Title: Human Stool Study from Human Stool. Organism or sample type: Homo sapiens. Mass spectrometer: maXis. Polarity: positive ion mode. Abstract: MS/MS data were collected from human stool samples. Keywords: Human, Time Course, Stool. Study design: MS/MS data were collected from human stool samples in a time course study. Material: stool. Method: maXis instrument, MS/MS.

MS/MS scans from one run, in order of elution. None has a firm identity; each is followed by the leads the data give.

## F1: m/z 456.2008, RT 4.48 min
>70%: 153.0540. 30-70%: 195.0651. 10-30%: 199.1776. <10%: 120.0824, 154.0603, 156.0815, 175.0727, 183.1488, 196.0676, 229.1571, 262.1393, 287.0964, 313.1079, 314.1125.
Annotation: No confident formula. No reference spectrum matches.

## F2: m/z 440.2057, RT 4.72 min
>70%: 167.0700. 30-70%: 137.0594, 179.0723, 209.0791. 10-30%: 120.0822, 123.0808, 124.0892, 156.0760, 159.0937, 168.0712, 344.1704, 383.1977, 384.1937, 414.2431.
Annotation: Best ion formula, uncertain: C25H30NO6+. Confidence 0.52.
Peaks: m/z 120.0822 C8H10N+ | m/z 123.0808 C8H11O+ | m/z 137.0594 C8H9O2+ | m/z 167.0700 C9H11O3+ | m/z 209.0791 C11H13O4+

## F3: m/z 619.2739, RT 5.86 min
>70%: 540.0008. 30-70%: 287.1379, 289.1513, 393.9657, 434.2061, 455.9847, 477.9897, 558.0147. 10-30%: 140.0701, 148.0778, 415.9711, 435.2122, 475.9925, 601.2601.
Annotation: The ion is C33H39N4O8+. This scan alone may not settle the call. Much of the strong signal is not assigned to this ion.

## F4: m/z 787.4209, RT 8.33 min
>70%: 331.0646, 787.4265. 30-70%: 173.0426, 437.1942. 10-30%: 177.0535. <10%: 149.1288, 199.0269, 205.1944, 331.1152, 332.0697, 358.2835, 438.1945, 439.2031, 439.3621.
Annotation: Tentatively CC1(C)CCC2(C(=O)O)CCC3(C)C(=CCC4C5(C)CCC(OC6OC(C(=O)O)C(O)C(O)C6OC6OCC(O)C(O)C6O)C(C)(C)C5CCC43C)C2C1 or a related isomer (C41H64O13, [M+Na]+). Confidence 0.51.
Peaks: m/z 437.1942 C24H30NaO6+ | m/z 439.3621 C30H47O2+ | m/z 787.4265 C41H64NaO13+ (precursor)
Ranked candidates for C41H64O13 [M+Na]+: Momordin Ic, CC1(C)CCC2(C(=O)O)CCC3(C)C(=CCC4C5(C)CCC(OC6OC(C(=O)O)C(O)C(OC7OCC(O)C(O)C7O)C6O)C(C)(C)C5CCC43C)C2C1: 0.30 | Narcissiflorine, CC1(C)CCC2(C(=O)O)CCC3(C)C(=CCC4C5(C)CCC(OC6OC(C(=O)O)C(OC7OC(CO)C(O)C7O)C(O)C6O)C(C)(C)C5CCC43C)C2C1: 0.22 | CC1(C)CCC2(C(=O)O)CCC3(C)C(=CCC4C5(C)CCC(OC6OC(C(=O)O)C(O)C(O)C6OC6OCC(O)C(O)C6O)C(C)(C)C5CCC43C)C2C1: 0.05 | not listed: 0.43

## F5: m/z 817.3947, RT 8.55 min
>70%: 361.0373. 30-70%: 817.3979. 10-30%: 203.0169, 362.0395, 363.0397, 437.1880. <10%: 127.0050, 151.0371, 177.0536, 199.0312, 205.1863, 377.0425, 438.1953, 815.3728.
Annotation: Likely Betavulgaroside IV, CC1(C)CCC2(C(=O)O)CCC3(C)C(=CCC4C5(C)CCC(OC6OC(C(=O)O)C(O)C(OC(OCC(=O)O)C(O)C(=O)O)C6O)C(C)(C)C5CCC43C)C2C1 or a close isomer (C41H62O15, [M+Na]+). Confidence 0.70.
Ranked candidates for C41H62O15 [M+Na]+: Betavulgaroside IV, CC1(C)CCC2(C(=O)O)CCC3(C)C(=CCC4C5(C)CCC(OC6OC(C(=O)O)C(O)C(OC(OCC(=O)O)C(O)C(=O)O)C6O)C(C)(C)C5CCC43C)C2C1: 0.70 | not listed: 0.30

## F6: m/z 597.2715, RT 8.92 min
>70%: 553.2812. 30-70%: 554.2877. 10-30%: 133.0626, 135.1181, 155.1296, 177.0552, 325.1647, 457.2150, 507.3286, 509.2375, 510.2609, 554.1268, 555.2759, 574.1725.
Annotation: Precursor loses CO2 to 553.2812. Fragments with one fitting formula: 135.1181 C10H15+. No confident formula. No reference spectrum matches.

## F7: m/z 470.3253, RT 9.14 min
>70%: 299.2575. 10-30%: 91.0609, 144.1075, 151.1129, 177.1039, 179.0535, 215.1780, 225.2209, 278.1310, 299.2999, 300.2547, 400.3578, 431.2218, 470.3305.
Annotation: No confident formula. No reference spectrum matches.

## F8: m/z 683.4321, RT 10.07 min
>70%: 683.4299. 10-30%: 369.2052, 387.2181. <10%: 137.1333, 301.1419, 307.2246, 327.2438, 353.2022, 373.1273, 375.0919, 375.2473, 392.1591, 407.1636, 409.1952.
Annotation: Fragments with one fitting formula: 137.1333 C10H17+. No confident formula. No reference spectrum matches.

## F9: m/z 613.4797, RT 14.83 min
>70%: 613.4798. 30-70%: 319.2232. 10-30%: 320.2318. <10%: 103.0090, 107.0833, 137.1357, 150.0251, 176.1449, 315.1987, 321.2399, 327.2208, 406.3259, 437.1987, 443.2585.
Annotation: Ranked ion formulas (unconfirmed): C34H65N2O7+ (score 0.08, explains 54%). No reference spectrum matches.
